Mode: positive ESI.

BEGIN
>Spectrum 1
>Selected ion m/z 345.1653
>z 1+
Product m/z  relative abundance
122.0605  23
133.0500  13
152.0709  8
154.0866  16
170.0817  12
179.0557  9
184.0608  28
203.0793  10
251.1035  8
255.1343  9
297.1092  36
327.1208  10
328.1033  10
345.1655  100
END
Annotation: Ion formula probably C15H25N2O7+. RT = 99 s.
Peak assignments: 122.0605 = C7H8NO+; 133.0500 = C5H9O4+; 152.0709 = C8H10NO2+; 154.0866 = C8H12NO2+; 170.0817 = C8H12NO3+; 179.0557 = C6H11O6+; 184.0608 = C8H10NO4+; 251.1035 = C12H15N2O4+; 255.1343 = C12H19N2O4+; 297.1092 = C13H17N2O6+; 345.1655 = C15H25N2O7+ precursor

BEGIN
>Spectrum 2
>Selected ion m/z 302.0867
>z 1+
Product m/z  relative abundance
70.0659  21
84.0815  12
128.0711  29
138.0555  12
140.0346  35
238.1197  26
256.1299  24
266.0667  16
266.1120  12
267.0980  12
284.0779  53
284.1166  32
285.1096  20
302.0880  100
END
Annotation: Ion C12H16NO8+, likely [M+H]+ of C12H15NO8; structure open. RT = 100 s.
Peak assignments: 70.0659 = C4H8N+; 84.0815 = C5H10N+; 128.0711 = C6H10NO2+; 138.0555 = C7H8NO2+; 140.0346 = C6H6NO3+; 266.0667 = C12H12NO6+; 284.0779 = C12H14NO7+; 302.0880 = C12H16NO8+ precursor

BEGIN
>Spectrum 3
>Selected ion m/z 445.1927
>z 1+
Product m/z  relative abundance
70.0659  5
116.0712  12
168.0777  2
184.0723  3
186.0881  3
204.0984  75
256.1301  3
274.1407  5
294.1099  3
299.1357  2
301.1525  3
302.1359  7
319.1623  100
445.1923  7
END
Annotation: Ion C18H29N4O9+, likely [M+H]+ of C18H28N4O9; structure open. RT = 100 s.
Peak assignments: 70.0659 = C4H8N+; 116.0712 = C5H10NO2+; 204.0984 = C7H14N3O4+; 274.1407 = C11H20N3O5+; 302.1359 = C12H20N3O6+; 319.1623 = C12H23N4O6+; 445.1923 = C18H29N4O9+ precursor

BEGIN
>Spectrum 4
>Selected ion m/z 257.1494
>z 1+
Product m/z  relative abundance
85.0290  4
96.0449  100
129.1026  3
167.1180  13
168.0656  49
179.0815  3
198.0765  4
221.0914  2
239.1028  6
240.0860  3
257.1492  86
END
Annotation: Ion formula probably C12H21N2O4+. RT = 100 s.
Peak assignments: 96.0449 = C5H6NO+; 167.1180 = C9H15N2O+; 168.0656 = C8H10NO3+; 198.0765 = C9H12NO4+; 257.1492 = C12H21N2O4+ precursor

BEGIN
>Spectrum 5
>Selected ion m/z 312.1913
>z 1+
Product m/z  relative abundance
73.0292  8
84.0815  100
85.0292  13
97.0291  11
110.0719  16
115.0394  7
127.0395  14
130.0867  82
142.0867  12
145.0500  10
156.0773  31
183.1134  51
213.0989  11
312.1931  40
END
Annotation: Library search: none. Tentative formulas, best first: C15H26N3O4+ (score 0.75, explains 96%). Top candidate: [M+H]+ of C15H25N3O4. Under C15H26N3O4+: assigned ions: 183.1134 C9H15N2O2+, 156.0773 C6H10N3O2+, 145.0500 C6H9O4+, 142.0867 C7H12NO2+, 130.0867 C6H12NO2+, 127.0395 C6H7O3+, 115.0394 C5H7O3+, 110.0719 C5H8N3+, 97.0291 C5H5O2+, 85.0292 C4H5O2+, 84.0815 C5H10N+, 73.0292 C3H5O2+. RT = 100 s

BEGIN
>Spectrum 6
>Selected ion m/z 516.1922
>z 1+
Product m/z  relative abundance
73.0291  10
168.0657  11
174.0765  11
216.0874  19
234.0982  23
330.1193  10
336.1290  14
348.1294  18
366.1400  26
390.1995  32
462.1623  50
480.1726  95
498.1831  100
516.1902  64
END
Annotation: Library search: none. No confident formula. Precursor loses H2O to 498.1831, 2 H2O to 480.1726, 3 H2O to 462.1623. Fragments with one fitting formula: 73.0291 C3H5O2+. RT = 100 s

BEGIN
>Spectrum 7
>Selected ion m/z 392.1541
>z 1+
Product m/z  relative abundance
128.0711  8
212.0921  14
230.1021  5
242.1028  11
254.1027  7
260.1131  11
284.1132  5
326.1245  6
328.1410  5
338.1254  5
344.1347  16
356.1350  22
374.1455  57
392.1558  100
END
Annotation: Ion formula probably C16H26NO10+. A better scan would help confirm this. RT = 100 s.
Peak assignments: 128.0711 = C6H10NO2+; 212.0921 = C10H14NO4+; 242.1028 = C11H16NO5+; 254.1027 = C12H16NO5+; 260.1131 = C11H18NO6+; 284.1132 = C13H18NO6+; 326.1245 = C15H20NO7+; 328.1410 = C15H22NO7+; 338.1254 = C16H20NO7+; 344.1347 = C15H22NO8+; 356.1350 = C16H22NO8+; 374.1455 = C16H24NO9+; 392.1558 = C16H26NO10+ precursor

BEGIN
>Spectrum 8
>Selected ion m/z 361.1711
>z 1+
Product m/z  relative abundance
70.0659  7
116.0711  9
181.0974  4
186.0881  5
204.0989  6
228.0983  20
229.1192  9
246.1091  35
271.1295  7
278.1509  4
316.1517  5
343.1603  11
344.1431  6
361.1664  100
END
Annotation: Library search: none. No confident formula. Precursor loses CH3NO to 316.1517. Fragments with one fitting formula: 116.0711 C5H10NO2+, 70.0659 C4H8N+. Often a marker: 70.0659 (proline immonium); isomers are possible. RT = 101 s

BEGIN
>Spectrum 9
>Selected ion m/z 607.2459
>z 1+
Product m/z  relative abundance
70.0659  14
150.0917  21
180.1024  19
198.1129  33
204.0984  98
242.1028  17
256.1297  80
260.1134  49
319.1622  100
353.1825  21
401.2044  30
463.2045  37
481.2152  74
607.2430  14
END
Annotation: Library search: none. Tentative formulas, best first: C24H39N4O14+ (score 0.40, explains 100%). Fragments with one fitting formula: 150.0917 C9H12NO+, 70.0659 C4H8N+. RT = 101 s

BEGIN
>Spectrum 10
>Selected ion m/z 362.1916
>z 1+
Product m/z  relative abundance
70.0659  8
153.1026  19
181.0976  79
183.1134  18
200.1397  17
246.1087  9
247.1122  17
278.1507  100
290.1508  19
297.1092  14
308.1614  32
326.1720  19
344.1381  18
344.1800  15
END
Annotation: Ion formula probably C15H28N3O7+. This ion alone may not settle the call. RT = 101 s.
Peak assignments: 70.0659 = C4H8N+; 153.1026 = C8H13N2O+; 181.0976 = C9H13N2O2+; 183.1134 = C9H15N2O2+; 200.1397 = C9H18N3O2+; 246.1087 = C9H16N3O5+; 278.1507 = C14H20N3O3+; 290.1508 = C15H20N3O3+; 308.1614 = C15H22N3O4+; 326.1720 = C15H24N3O5+

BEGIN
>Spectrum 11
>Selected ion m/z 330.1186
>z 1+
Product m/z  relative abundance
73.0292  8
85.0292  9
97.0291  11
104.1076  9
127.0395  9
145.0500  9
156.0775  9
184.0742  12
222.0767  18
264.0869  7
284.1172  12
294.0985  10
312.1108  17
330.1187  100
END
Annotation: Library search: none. No confident formula. Precursor loses H2O to 312.1108, 2 H2O to 294.0985, C8H13NO5 to 127.0395. Fragments with one fitting formula: 156.0775 C6H10N3O2+, 127.0395 C6H7O3+, 104.1076 C5H14NO+, 97.0291 C5H5O2+, 85.0292 C4H5O2+, 73.0292 C3H5O2+. Often a marker: 104.1076 (choline); isomers are possible. RT = 101 s

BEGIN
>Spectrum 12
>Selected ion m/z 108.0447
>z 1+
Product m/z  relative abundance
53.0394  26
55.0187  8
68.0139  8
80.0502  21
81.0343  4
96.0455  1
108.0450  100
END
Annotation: Ion formula probably C6H6NO+. RT = 101 s.
Chance of each structure for C6H7NO2 [M+H-H2O]+: 0.17 3-amino-4-hydroxycyclohexa-2,5-dien-1-one, NC1=CC(=O)C=CC1O; 0.07 6-(hydroxymethyl)pyridin-3-ol, OCc1ccc(O)cn1; 0.05 2-(hydroxymethyl)-3H-pyridin-4-one, O=C1C=CN=C(CO)C1; 0.71 none of these
Peak assignments: 53.0394 = C4H5+; 55.0187 = C3H3O+; 68.0139 = C3H2NO+; 80.0502 = C5H6N+; 81.0343 = C5H5O+; 108.0450 = C6H6NO+ precursor

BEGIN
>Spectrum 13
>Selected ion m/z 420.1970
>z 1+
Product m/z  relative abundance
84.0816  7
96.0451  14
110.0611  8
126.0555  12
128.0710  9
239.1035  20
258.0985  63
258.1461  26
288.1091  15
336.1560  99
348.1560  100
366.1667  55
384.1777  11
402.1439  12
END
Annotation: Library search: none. No confident formula. Precursor loses 2 H2O to 384.1777, 3 H2O to 366.1667, C6H10O5 to 258.1461. Fragments with one fitting formula: 128.0710 C6H10NO2+, 126.0555 C6H8NO2+, 110.0611 C6H8NO+, 96.0451 C5H6NO+, 84.0816 C5H10N+. RT = 101 s

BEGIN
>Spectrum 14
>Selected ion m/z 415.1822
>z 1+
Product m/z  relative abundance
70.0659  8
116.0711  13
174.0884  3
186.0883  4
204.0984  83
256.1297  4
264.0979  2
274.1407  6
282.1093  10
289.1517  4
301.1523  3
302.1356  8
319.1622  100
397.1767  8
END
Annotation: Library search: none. Tentative formulas, best first: C17H27N4O8+ (score 0.27, explains 89%). Fragments with one fitting formula: 116.0711 C5H10NO2+, 70.0659 C4H8N+. RT = 101 s

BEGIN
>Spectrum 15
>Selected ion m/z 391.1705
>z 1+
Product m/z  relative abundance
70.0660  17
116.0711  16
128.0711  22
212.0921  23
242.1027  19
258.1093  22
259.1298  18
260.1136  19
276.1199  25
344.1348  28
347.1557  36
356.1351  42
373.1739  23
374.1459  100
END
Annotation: Ion formula probably C16H27N2O9+. This ion alone may not settle the call. RT = 102 s.
Peak assignments: 70.0660 = C4H8N+; 116.0711 = C5H10NO2+; 128.0711 = C6H10NO2+; 212.0921 = C10H14NO4+; 242.1027 = C11H16NO5+; 259.1298 = C11H19N2O5+; 260.1136 = C11H18NO6+; 344.1348 = C15H22NO8+; 356.1351 = C16H22NO8+; 374.1459 = C16H24NO9+

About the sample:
Source given for the study: cereal vinegar sediment (food)
Acquired on: Q Exactive HF-X
Run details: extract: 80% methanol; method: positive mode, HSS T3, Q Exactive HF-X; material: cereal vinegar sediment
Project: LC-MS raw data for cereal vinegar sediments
